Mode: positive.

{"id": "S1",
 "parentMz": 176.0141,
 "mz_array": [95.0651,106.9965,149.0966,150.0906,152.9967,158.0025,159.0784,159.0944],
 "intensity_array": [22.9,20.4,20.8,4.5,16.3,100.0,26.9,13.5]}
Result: Mass differences fit H2O to 158.0025. RT = 48 s

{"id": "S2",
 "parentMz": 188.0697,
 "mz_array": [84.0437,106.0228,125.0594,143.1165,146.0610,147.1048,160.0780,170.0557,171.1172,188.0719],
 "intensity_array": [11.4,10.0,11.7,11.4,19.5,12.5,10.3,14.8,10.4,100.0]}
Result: Composition C11H10NO2+; not identified further. RT = 51 s

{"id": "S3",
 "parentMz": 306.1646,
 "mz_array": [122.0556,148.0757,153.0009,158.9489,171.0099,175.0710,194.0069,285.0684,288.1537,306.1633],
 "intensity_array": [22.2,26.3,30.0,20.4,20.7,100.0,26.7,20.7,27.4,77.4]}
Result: Likely formula C12H23N3O6 ([M+H]+, ion C12H24N3O6+). Class: Polypeptides. A better scan would help confirm this. (p = 0.91). RT = 51 s.
Peak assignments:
  148.0757: C9H10NO+ (loss of C3H14N2O5)
  175.0710: C6H11N2O4+ (loss of C6H13NO2)
  288.1537: C12H22N3O5+ (loss of H2O)
  306.1633: C12H24N3O6+ precursor
Possible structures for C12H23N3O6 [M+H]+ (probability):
  Ser-Ser-Leu, CC(C)CC(NC(=O)C(CO)NC(=O)C(N)CO)C(=O)O (14%)
  Ser-Ser-Ile, CCC(C)C(NC(=O)C(CO)NC(=O)C(N)CO)C(=O)O (11%)
  none of these (75%)

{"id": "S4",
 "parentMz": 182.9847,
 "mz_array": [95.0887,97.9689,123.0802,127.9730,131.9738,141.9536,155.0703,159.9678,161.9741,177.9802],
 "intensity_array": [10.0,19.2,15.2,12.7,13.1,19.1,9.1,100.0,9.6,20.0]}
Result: Likely inorganic or metal-containing ion. (p = 0.80). RT = 52 s

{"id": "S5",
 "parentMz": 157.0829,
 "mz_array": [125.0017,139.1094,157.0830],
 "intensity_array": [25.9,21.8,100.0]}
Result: Best ion formula, uncertain: C6H14NaO3+. Another ion of the same compound would help confirm this. RT = 54 s

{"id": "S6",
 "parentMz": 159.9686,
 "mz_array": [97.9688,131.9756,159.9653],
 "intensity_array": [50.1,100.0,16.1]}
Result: Best ion formula, uncertain: C4H2NO4S+. A better scan would help confirm this. (p = 0.72). RT = 55 s.
Peak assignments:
  97.9688: C3NOS+ (loss of CH2O3)
  131.9756: C3H2NO3S+ (loss of CO)

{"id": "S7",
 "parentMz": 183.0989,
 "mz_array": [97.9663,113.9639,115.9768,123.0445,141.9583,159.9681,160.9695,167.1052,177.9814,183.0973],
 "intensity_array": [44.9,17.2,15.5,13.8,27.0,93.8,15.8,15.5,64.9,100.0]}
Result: Likely inorganic or metal-containing ion. (p = 0.80). RT = 55 s

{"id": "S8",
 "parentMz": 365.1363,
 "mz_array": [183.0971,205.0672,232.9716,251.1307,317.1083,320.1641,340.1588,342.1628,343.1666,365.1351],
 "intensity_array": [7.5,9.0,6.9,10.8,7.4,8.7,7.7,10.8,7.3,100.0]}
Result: Best ion formula, uncertain: C20H22NaO5+. Another ion of the same compound would help confirm this. RT = 56 s

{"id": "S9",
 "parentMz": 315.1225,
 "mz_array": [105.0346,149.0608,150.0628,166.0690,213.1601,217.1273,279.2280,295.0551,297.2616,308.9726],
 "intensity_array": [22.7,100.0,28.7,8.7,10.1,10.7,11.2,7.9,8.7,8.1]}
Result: [M+H]+ of C18H18O5; a weak lead is Diethylene glycol dibenzoate, O=C(OCCOCCOC(=O)c1ccccc1)c1ccccc1 or something close to it. A better scan would help confirm this. (p = 0.54). RT = 58 s.
Peak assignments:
  105.0346: C7H5O+
  149.0608: C9H9O2+ (loss of C9H10O3)
Possible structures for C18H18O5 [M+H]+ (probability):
  Diethylene glycol dibenzoate, O=C(OCCOCCOC(=O)c1ccccc1)c1ccccc1 (34%)
  none of these (66%)

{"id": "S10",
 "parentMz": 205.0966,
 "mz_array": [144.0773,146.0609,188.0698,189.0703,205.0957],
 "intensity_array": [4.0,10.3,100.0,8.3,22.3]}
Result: [M+H]+ of C11H12N2O2, probably Tryptophan, NC(Cc1c[nH]c2ccccc12)C(=O)O. A better scan would help confirm this. (p = 0.70). RT = 59 s.
Peak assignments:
  146.0609: C9H8NO+ (loss of C2H5NO)
  188.0698: C11H10NO2+ (loss of NH3)
  205.0957: C11H13N2O2+ precursor
Possible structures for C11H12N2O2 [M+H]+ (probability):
  Tryptophan, NC(Cc1c[nH]c2ccccc12)C(=O)O (70%)
  none of these (30%)

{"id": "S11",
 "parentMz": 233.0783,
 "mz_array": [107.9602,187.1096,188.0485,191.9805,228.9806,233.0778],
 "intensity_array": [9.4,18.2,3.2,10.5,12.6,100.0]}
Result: Best ion formula, uncertain: C11H14NaO4+. A better scan would help confirm this. RT = 59 s

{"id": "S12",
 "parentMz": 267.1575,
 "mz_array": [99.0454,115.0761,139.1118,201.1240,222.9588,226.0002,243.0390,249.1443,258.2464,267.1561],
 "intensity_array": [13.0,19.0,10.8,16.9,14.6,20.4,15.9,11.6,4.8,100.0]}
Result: Best ion formula, uncertain: C13H24NaO4+. A better scan would help confirm this. RT = 64 s

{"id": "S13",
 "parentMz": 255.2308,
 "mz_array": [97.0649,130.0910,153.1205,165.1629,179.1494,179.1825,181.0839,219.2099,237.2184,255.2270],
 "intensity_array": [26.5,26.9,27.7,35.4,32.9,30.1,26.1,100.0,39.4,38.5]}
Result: [M+H]+ of C16H30O2; a weak lead is 5-hexadecanolide, CCCCCCCCCCCC1CCCC(=O)O1 or something close to it. RT = 69 s

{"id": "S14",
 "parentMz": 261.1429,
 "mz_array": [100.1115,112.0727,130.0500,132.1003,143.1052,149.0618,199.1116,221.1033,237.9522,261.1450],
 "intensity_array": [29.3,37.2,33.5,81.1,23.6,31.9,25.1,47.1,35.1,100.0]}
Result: Composition C11H21N2O5+; not identified further. A better scan would help confirm this. RT = 69 s

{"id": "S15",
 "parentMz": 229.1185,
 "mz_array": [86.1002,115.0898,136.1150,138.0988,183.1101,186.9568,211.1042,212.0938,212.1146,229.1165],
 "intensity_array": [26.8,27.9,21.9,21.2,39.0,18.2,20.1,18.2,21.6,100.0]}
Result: Composition C10H17N2O4+; not identified further. A better scan would help confirm this. RT = 71 s

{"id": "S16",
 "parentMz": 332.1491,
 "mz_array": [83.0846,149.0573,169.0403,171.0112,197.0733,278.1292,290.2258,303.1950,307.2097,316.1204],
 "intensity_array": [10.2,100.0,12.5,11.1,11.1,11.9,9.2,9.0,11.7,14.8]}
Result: Best ion formula, uncertain: C18H22NO5+. Much of the strong signal is not assigned to this ion. RT = 71 s

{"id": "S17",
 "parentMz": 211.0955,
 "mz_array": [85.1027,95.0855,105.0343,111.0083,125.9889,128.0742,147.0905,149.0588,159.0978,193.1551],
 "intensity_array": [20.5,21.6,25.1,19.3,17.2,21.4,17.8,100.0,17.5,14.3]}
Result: [M+H]+ of C11H14O4, probably 2-(2-Hydroxyethoxy)ethyl benzoate, O=C(OCCOCCO)c1ccccc1. (p = 0.70). RT = 76 s.
Peak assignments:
  95.0855: C7H11+ (loss of C4H4O4)
  105.0343: C7H5O+ benzoyl
  111.0083: C5H3O3+ (loss of C6H12O)
  149.0588: C9H9O2+ (loss of C2H6O2)
Possible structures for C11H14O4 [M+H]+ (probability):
  2-(2-Hydroxyethoxy)ethyl benzoate, O=C(OCCOCCO)c1ccccc1 (70%)
  none of these (30%)

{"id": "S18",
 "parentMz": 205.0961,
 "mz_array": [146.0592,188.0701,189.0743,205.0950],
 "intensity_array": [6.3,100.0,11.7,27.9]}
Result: [M+H]+ of C11H12N2O2, probably Tryptophan, NC(Cc1c[nH]c2ccccc12)C(=O)O. (p = 0.78). RT = 81 s.
Peak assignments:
  146.0592: C9H8NO+ (loss of C2H5NO)
  188.0701: C11H10NO2+ (loss of NH3)
  205.0950: C11H13N2O2+ precursor
Possible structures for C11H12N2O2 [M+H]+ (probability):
  Tryptophan, NC(Cc1c[nH]c2ccccc12)C(=O)O (78%)
  none of these (22%)

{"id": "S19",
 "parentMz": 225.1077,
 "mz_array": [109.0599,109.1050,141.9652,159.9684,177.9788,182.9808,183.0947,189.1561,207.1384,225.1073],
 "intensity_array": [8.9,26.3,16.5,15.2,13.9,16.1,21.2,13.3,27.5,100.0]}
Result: Best ion formula, uncertain: C10H18NaO4+. A better scan would help confirm this. Much of the strong signal is not assigned to this ion. RT = 84 s

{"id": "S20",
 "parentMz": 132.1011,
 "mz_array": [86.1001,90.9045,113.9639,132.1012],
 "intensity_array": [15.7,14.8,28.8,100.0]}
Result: Composition C6H14NO2+; not identified further. RT = 89 s

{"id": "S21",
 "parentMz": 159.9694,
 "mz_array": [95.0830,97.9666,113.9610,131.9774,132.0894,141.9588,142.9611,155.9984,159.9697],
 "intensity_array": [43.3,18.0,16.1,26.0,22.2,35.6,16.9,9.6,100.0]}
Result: Likely inorganic or metal-containing ion. (p = 0.80). RT = 90 s

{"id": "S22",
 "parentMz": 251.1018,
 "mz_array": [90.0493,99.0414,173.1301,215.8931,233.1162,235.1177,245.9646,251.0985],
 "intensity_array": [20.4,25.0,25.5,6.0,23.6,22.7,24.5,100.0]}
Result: Best ion formula, uncertain: C10H16N2NaO4+. A better scan would help confirm this. RT = 90 s

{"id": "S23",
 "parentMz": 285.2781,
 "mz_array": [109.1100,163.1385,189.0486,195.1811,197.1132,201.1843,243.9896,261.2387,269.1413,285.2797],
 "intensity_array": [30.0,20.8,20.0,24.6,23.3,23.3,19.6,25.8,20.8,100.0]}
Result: Best ion formula, uncertain: C18H37O2+. Much of the strong signal is not assigned to this ion. RT = 92 s

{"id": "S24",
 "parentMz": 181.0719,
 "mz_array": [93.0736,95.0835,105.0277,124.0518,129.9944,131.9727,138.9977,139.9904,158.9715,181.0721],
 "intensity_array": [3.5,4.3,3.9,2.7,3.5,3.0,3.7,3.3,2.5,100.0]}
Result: Best ion formula, uncertain: C7H9N4O2+. A better scan would help confirm this. RT = 94 s

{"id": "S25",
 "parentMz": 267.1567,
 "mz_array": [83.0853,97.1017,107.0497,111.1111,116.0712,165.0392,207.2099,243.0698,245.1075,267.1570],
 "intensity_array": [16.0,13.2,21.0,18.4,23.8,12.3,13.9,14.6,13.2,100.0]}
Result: Best ion formula, uncertain: C15H23O4+. A better scan would help confirm this. RT = 97 s

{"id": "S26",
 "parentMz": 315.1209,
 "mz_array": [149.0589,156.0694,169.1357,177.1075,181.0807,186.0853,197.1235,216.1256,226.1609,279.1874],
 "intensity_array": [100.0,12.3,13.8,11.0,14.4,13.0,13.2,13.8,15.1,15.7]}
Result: Best ion formula, uncertain: C18H19O5+. A better scan would help confirm this. Much of the strong signal is not assigned to this ion. RT = 105 s

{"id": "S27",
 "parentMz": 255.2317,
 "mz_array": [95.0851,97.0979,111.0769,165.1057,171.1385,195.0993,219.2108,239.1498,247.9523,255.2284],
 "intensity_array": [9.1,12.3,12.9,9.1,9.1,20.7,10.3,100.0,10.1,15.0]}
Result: Composition C16H31O2+; not identified further. A better scan would help confirm this. Much of the strong signal is not assigned to this ion. RT = 107 s

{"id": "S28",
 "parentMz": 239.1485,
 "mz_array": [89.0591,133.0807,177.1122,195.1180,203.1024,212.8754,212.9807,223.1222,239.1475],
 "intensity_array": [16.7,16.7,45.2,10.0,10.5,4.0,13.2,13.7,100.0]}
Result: [M+H]+ of C10H22O6; best candidate, uncertain: pentaethylene glycol, OCCOCCOCCOCCOCCO. RT = 108 s

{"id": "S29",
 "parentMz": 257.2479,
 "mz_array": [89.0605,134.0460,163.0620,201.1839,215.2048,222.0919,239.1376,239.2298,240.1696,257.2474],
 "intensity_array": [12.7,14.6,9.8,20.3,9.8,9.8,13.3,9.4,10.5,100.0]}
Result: Best ion formula, uncertain: C16H33O2+. RT = 111 s

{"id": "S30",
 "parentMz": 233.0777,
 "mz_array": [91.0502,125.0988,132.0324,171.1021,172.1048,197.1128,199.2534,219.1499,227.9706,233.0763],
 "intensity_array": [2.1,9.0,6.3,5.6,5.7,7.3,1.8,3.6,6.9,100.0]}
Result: Best ion formula, uncertain: C11H14NaO4+. A better scan would help confirm this. RT = 113 s

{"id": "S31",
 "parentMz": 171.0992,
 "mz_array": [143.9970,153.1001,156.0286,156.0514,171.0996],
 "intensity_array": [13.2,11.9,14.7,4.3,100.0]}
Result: Best ion formula, uncertain: C7H16NaO3+. A better scan would help confirm this. RT = 113 s

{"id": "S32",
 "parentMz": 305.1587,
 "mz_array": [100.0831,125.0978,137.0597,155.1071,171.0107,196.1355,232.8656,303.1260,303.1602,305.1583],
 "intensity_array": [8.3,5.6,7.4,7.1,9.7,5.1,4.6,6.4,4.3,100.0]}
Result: Composition C12H26NaO7+; not identified further. Another ion of the same compound would help confirm this. RT = 116 s

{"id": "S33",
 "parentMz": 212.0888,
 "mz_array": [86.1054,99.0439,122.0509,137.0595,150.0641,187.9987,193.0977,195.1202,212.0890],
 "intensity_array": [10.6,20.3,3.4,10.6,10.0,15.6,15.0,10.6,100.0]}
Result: Best ion formula, uncertain: C8H15NNaO4+. A better scan would help confirm this. RT = 123 s

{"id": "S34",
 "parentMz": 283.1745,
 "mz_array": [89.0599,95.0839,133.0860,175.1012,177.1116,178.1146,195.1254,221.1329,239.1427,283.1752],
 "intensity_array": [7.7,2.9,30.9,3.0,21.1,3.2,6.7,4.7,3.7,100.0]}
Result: [M+H]+ of C12H26O7; best candidate, uncertain: Hexaethylene glycol, OCCOCCOCCOCCOCCOCCO. (p = 0.57). RT = 127 s.
Peak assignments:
  89.0599: C4H9O2+ (loss of C8H18O5)
  133.0860: C6H13O3+ (loss of C6H14O4)
  177.1116: C8H17O4+ (loss of C4H10O3)
  283.1752: C12H27O7+ precursor
Possible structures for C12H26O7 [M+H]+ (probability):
  Hexaethylene glycol, OCCOCCOCCOCCOCCOCCO (57%)
  none of these (43%)

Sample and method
Organism or sample type: Homo sapiens
Acquired on: maXis
Study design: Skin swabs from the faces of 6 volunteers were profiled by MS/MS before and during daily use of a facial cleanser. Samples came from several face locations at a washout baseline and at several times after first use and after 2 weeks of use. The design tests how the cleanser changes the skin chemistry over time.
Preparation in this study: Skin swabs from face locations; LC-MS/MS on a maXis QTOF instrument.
Treatment: no cleanser (washout, water only)
Material: facial skin swab
Time: end of washout, week 4
Title: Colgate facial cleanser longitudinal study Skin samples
Keywords: Facial cleanser, skin, temporal
